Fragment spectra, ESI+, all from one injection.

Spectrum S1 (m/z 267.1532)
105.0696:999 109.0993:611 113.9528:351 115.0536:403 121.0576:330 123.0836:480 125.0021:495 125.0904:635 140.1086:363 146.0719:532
By mass alone: 105.0696 C8H9+. Observed at 20.2 min.

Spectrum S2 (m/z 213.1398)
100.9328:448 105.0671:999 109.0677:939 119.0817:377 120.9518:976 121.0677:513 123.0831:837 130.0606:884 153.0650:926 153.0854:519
Not annotated. Observed at 20.3 min.

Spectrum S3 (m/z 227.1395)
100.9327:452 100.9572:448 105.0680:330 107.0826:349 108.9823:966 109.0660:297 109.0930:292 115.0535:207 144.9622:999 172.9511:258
Unknown. Observed at 20.4 min.

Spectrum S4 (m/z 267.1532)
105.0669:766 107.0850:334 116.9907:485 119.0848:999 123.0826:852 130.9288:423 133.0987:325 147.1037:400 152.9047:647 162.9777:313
By mass alone: 107.0850 C8H11+. Observed at 20.7 min.

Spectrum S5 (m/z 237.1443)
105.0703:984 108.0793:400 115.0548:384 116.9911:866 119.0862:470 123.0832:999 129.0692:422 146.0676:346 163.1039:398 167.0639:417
By mass alone: 105.0703 C8H9+. Observed at 20.7 min.

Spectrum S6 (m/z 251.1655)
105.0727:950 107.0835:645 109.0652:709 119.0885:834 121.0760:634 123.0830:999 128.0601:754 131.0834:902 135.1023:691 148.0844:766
By mass alone: 109.0652 C7H9O+. Observed at 21.0 min.

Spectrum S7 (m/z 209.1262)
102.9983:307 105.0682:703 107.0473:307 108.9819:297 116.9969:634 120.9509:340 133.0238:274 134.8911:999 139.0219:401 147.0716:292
Possibly a dimer of the ion at 105.0682. Observed at 21.0 min.

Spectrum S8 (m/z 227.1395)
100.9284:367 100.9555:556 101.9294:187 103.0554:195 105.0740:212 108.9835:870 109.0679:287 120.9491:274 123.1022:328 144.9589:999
No confident match or formula. Observed at 21.0 min.

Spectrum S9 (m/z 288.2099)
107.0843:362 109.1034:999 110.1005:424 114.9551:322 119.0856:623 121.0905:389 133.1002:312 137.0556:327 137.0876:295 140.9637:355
Not annotated. Observed at 21.1 min.

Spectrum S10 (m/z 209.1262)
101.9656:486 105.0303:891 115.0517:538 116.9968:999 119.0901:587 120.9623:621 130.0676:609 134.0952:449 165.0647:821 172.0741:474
Neutral losses: C2H5NO2 to 134.0952. Observed at 21.3 min.

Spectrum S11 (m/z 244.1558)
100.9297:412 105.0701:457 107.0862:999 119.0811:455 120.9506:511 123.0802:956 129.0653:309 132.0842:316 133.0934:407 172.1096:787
No annotation. Observed at 21.5 min.

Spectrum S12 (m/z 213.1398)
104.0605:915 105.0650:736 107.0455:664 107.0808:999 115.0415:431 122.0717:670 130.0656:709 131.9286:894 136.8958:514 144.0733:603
By mass alone: 130.0656 C9H8N+. Observed at 21.6 min.

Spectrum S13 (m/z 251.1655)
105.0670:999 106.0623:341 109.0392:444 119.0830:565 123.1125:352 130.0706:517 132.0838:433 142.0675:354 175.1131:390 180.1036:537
No confident match or formula. Observed at 21.8 min.

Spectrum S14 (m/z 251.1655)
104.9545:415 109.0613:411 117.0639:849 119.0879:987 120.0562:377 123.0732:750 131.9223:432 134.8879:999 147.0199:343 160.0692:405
Not annotated. Observed at 22.0 min.

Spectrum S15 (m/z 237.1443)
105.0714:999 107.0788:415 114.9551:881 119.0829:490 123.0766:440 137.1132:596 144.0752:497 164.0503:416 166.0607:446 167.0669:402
No annotation. Observed at 22.0 min.

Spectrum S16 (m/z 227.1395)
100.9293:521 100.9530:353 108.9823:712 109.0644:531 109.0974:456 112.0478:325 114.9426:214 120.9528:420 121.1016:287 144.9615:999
By mass alone: 121.1016 C9H13+, 109.0644 C7H9O+. Observed at 22.1 min.

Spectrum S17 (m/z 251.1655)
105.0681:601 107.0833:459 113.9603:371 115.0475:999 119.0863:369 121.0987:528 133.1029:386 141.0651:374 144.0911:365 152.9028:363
No annotation. Observed at 22.3 min.

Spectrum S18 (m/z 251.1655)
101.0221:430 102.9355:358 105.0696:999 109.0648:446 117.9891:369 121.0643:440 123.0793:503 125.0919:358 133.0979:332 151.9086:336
By mass alone: 109.0648 C7H9O+, 105.0696 C8H9+. Observed at 22.3 min.

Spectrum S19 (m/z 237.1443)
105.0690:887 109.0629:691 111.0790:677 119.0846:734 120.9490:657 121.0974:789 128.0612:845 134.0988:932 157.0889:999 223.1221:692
By mass alone: 121.0974 C4H13N2O2+. Observed at 22.5 min.

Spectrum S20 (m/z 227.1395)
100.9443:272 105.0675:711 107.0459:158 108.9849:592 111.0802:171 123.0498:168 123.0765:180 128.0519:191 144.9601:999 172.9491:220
By mass alone: 111.0802 C7H11O+. Observed at 22.7 min.

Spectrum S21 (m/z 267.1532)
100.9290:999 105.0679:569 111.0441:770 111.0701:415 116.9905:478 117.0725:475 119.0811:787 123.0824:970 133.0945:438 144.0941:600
By mass alone: 119.0811 C4H11N2O2+. Observed at 22.8 min.

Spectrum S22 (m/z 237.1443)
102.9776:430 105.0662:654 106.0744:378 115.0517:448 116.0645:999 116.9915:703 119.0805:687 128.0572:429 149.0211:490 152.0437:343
By mass alone: 105.0662 C3H9N2O2+. Observed at 23.2 min.

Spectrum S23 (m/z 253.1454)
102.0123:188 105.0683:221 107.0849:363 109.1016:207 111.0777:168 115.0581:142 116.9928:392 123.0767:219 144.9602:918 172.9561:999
By mass alone: 109.1016 C8H13+. Observed at 23.2 min.

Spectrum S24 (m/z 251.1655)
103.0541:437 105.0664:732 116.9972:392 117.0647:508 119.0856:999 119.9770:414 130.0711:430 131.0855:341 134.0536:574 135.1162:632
By mass alone: 135.1162 C10H15+, 131.0855 C10H11+, 119.0856 C9H11+, 103.0541 C8H7+. Observed at 23.3 min.

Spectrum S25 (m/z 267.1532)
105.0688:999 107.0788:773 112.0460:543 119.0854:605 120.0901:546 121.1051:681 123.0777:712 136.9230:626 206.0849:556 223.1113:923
By mass alone: 119.0854 C9H11+. Observed at 23.3 min.

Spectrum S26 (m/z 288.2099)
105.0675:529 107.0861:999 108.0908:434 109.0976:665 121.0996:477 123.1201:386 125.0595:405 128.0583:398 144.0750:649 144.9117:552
Unknown. Observed at 23.5 min.

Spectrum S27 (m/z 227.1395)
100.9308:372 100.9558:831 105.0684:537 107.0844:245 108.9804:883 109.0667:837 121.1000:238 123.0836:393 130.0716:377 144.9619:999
No annotation. Observed at 23.6 min.

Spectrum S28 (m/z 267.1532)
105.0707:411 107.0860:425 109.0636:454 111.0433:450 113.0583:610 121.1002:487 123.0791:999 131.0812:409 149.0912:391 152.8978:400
By mass alone: 131.0812 C5H11N2O2+, 107.0860 C8H11+. Observed at 23.8 min.

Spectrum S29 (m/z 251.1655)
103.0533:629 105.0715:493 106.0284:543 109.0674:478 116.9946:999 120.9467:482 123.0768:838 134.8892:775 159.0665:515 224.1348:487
Not annotated. Observed at 23.8 min.

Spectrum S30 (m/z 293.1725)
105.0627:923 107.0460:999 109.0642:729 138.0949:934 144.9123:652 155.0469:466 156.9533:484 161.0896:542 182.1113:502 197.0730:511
Tentative composition C15H26NaO4+. Some main peaks are unassigned, so the spectrum may be mixed. Observed at 24.0 min.

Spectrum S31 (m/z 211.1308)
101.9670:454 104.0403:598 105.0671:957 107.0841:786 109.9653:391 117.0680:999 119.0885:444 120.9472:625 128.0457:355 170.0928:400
Tentative composition C10H20NaO3+. Some main peaks are unassigned, so the spectrum may be mixed. Observed at 24.1 min.

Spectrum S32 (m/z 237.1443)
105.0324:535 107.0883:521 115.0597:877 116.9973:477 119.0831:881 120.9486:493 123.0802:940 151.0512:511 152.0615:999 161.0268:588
Unassigned. Observed at 24.2 min.

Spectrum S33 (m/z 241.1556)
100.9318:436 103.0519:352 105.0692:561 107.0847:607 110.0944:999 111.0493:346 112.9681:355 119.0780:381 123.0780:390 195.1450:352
Tentative composition C12H21N2O3+. This scan alone may not settle the call. Some main peaks are unassigned, so the spectrum may be mixed. Observed at 24.3 min.

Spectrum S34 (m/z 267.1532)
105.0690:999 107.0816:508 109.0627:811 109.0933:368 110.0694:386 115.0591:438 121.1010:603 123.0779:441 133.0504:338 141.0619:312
By mass alone: 121.1010 C9H13+, 107.0816 C3H11N2O2+. Observed at 24.3 min.

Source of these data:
MS platform: 6530 QTOF/MS
Run type: blank
Data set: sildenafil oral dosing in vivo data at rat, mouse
